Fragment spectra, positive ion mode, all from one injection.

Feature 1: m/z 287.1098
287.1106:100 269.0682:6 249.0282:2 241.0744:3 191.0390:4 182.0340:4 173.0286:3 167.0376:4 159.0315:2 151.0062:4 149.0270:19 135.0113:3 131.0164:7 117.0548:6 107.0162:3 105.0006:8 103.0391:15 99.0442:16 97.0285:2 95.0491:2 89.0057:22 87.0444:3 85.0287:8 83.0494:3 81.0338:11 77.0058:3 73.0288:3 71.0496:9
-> Small ions: 117.0548 C5H9O3+, 103.0391 C4H7O3+, 99.0442 C5H7O2+, 97.0285 C5H5O2+, 95.0491 C6H7O+, 87.0444 C4H7O2+, 85.0287 C4H5O2+, 83.0494 C5H7O+, 81.0338 C5H5O+, 73.0288 C3H5O2+, 71.0496 C4H7O+. Retention 1.8 min.

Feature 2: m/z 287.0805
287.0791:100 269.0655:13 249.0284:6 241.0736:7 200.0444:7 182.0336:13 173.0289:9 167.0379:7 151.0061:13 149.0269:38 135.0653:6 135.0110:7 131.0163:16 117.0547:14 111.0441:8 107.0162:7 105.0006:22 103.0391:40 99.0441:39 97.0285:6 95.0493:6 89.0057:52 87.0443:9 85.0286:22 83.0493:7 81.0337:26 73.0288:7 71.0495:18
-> Likely formula C9H18O8S ([M+H]+, ion C9H19O8S+). Confidence 0.90. Retention 1.8 min.
Structure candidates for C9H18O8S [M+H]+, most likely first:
- O=C(O)C(O)CCS(=O)CC(O)C(O)C(O)CO (in silico) 0.13
- not listed 0.87
Annotated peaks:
- 71.0495 C4H7O+
- 73.0288 C3H5O2+
- 81.0337 C5H5O+
- 83.0493 C5H7O+
- 85.0286 C4H5O2+
- 87.0443 C4H7O2+
- 89.0057 C3H5OS+ loss of C6H14O7
- 95.0493 C6H7O+ loss of C3H12O7S
- 97.0285 C5H5O2+ loss of C4H14O6S
- 99.0441 C5H7O2+ loss of C4H12O6S
- 103.0391 C4H7O3+ loss of C5H12O5S
- 105.0006 C3H5O2S+ loss of C6H14O6
- 107.0162 C3H7O2S+ loss of C6H12O6
- 111.0441 C6H7O2+ loss of C3H12O6S
- 117.0547 C5H9O3+ loss of C4H10O5S
- 131.0163 C5H7O2S+ loss of C4H12O6
- 135.0110 C4H7O3S+ loss of C5H12O5
- 135.0653 C5H11O4+ loss of C4H8O4S
- 149.0269 C5H9O3S+ loss of C4H10O5
- 151.0061 C4H7O4S+ loss of C5H12O4
- 167.0379 C5H11O4S+ loss of C4H8O4
- 173.0289 C3H9O8+ loss of C6H10S
- 241.0736 C8H17O6S+ loss of CH2O2
- 287.0791 C9H19O8S+ (precursor)

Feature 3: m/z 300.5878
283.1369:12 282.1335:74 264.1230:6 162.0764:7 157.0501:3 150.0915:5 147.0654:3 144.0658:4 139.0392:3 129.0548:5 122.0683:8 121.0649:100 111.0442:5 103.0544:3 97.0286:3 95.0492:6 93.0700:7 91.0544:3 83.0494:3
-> Small ions: 95.0492 C6H7O+, 93.0700 C7H9+. Retention 1.8 min.

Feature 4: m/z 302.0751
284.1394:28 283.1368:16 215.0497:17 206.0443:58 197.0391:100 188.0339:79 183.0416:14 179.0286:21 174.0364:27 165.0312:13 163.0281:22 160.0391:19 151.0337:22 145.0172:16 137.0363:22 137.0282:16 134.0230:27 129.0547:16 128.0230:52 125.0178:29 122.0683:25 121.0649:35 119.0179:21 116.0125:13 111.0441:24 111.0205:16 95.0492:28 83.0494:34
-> Small ions: 129.0547 C6H9O3+, 121.0649 C8H9O+, 111.0441 C6H7O2+, 95.0492 C6H7O+, 83.0494 C5H7O+. Retention 1.9 min.

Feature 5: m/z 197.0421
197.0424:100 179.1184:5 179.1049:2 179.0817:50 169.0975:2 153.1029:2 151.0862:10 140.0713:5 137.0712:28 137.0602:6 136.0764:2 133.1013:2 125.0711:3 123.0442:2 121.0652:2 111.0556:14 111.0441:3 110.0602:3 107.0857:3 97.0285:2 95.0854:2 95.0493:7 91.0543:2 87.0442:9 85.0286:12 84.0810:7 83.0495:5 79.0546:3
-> Small ions: 111.0441 C6H7O2+, 95.0493 C6H7O+, 87.0442 C4H7O2+, 85.0286 C4H5O2+, 83.0495 C5H7O+. Retention 1.8 min.

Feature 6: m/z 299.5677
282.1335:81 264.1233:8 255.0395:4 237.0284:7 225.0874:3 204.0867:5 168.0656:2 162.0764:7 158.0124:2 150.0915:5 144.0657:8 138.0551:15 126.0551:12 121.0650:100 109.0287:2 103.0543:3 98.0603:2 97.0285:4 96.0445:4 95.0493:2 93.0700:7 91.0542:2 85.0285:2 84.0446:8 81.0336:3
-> Small ions: 93.0700 C7H9+, 84.0446 C4H6NO+. Retention 2.0 min.

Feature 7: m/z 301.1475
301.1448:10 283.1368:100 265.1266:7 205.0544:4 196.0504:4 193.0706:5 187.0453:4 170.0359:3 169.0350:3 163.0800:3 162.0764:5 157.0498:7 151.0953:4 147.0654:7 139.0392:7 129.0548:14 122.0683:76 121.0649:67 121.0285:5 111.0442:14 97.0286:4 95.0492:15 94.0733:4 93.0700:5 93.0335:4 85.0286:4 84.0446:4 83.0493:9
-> Mass differences fit H2O to 283.1368. Small ions: 157.0498 C7H9O4+, 147.0654 C6H11O4+, 139.0392 C7H7O3+, 129.0548 C6H9O3+, 121.0649 C8H9O+, 111.0442 C6H7O2+, 95.0492 C6H7O+, 83.0493 C5H7O+. Retention 1.8 min.

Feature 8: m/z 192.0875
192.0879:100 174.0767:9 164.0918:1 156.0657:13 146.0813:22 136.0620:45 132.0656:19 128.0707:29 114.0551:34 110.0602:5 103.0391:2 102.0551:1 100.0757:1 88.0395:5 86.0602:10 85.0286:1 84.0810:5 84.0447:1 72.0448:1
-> Likely formula C7H13NO5 ([M+H]+, ion C7H14NO5+). Class: Carboxylic acids and derivatives. Confidence 0.97. Retention 1.8 min.
Structure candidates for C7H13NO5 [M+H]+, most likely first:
- CC(NC(C(=O)O)C(C)O)C(=O)O 0.08
- 2-(2-carboxyethylamino)-3-hydroxybutanoic acid, CC(O)C(NCCC(=O)O)C(=O)O 0.04
- CC(CC(=O)O)NC(CO)C(=O)O 0.04
- 2-(2-hydroxypropylamino)butanedioic acid, CC(O)CNC(CC(=O)O)C(=O)O 0.04
- not listed 0.80
Annotated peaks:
- 84.0810 C5H10N+ loss of C2H4O5
- 86.0602 C4H8NO+ loss of C3H6O4
- 88.0395 C3H6NO2+ loss of C4H8O3
- 110.0602 C6H8NO+ loss of CH6O4
- 114.0551 C5H8NO2+ loss of C2H6O3
- 128.0707 C6H10NO2+ loss of CH2O2 + H2O
- 132.0656 C5H10NO3+ loss of C2H4O2
- 146.0813 C6H12NO3+ loss of CH2O2
- 156.0657 C7H10NO3+ loss of 2 H2O
- 174.0767 C7H12NO4+ loss of H2O
- 192.0879 C7H14NO5+ (precursor)

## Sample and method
Organism or sample type: Solanum lycopersicum
Mass spectrometer: Q Exactive
Sample: method: Scherzo column, positive ESI, Q Exactive; extract: methanol-water (1:1); material: Leaves
Dataset: Tomato Endophyte Positive Mode
